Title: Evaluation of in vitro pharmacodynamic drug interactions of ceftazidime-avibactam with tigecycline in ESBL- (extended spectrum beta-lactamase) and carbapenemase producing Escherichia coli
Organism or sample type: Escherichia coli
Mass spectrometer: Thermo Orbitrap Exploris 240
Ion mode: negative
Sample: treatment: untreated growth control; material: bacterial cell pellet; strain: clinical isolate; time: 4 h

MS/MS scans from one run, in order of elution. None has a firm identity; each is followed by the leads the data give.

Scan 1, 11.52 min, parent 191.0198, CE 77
111.0088 999 C5H3O3- loss of CH4O4
87.0087 667 C3H3O3-
85.0295 356 C4H5O2-
57.0345 149 C3H5O-
Call: [M-H]- of C6H8O7; probably Citric acid, O=C(O)CC(O)(CC(=O)O)C(=O)O or a near isomer. Class: Carboxylic acids and derivatives.
Ranked candidates for C6H8O7 [M-H]-: Citric acid, O=C(O)CC(O)(CC(=O)O)C(=O)O, p=0.47 | something else, p=0.53

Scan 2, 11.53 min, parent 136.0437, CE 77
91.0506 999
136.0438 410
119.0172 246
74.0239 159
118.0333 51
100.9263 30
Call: Tentative composition C4H10NO2S-.

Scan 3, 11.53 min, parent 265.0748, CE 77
59.0139 999 C2H3O2-
96.9601 344 HO4S-
216.9185 304
130.9409 282
95.0103 273
Call: Tentative composition C10H17O6S-. A better scan would help confirm this.

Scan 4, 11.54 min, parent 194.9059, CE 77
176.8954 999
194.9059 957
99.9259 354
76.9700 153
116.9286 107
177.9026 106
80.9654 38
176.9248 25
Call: Reads as inorganic or metal-containing ion.

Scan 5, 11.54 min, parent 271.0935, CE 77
128.0356 999 C5H6NO3-
271.0940 785 precursor
183.1140 620 C9H15N2O2- loss of C2O4
127.0516 570 C5H7N2O2-
109.0413 361 C5H5N2O-
209.0938 337 C10H13N2O3- loss of CH2O3
127.0870 321 C6H11N2O-
56.9445 285
97.9316 268
96.8839 256
94.0201 230
Call: Tentative composition C11H15N2O6-. Class: Carboxylic acids and derivatives.
Ranked candidates for C11H16N2O6 [M-H]-: COC(=O)CCC(NC(=O)C1CCC(=O)N1)C(=O)O, p=0.22 | O=C(O)CCC(NC(=O)CNC(=O)C1CC1)C(=O)O, p=0.09 | something else, p=0.69

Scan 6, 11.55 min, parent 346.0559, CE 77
78.9591 999 O3P- metaphosphate
96.9699 147 H2O4P- dihydrogen phosphate
134.0474 125 C5H4N5- deprotonated adenine
346.0574 61 precursor
61.9886 53
Call: [M-H]- of C10H14N5O7P, probably adenosine 5'-monophosphate, Nc1ncnc2c1ncn2C1OC(COP(=O)(O)O)C(O)C1O. Class: Purine nucleotides.
Ranked candidates for C10H14N5O7P [M-H]-: adenosine 5'-monophosphate, Nc1ncnc2c1ncn2C1OC(COP(=O)(O)O)C(O)C1O, p=0.85 | something else, p=0.15

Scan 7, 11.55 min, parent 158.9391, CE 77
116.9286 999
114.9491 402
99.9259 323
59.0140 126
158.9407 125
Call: Reads as inorganic or metal-containing ion.

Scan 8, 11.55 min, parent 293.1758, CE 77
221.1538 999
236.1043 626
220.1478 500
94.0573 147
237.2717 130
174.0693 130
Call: Ion formula C17H25O4-; adduct and structure open. A better scan would help confirm this.

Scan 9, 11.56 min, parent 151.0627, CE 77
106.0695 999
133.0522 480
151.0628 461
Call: Tentative composition C6H7N4O-. A better scan would help confirm this. Some main peaks are unassigned, so the spectrum may be mixed.

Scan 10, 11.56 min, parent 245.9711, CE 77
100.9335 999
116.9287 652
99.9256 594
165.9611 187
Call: Reads as inorganic or metal-containing ion.

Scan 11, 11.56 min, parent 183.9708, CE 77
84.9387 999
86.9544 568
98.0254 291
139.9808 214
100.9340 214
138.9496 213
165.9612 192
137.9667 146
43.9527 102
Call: Reads as inorganic or metal-containing ion.

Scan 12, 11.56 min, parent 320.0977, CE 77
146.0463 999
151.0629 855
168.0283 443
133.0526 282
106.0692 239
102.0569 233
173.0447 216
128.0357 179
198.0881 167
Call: Reads as magnesium adduct ion (MgC12H16N4O5-).

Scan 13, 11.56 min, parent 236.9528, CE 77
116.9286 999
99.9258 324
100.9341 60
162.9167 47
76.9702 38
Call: Reads as inorganic or metal-containing ion. A better scan would help confirm this.

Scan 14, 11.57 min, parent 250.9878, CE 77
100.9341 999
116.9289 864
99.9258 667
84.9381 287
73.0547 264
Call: Reads as inorganic or metal-containing ion.

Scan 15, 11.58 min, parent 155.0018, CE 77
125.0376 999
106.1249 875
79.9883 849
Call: Tentative composition C3H7O5S-. A better scan would help confirm this. Some main peaks are unassigned, so the spectrum may be mixed.

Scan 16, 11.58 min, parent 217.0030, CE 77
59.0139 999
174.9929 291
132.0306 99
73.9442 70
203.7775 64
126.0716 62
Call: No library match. Tentative formulas, best first: C4H11O6P2- (score 0.13, explains 59%). Mass differences fit C2H2O to 174.9929.
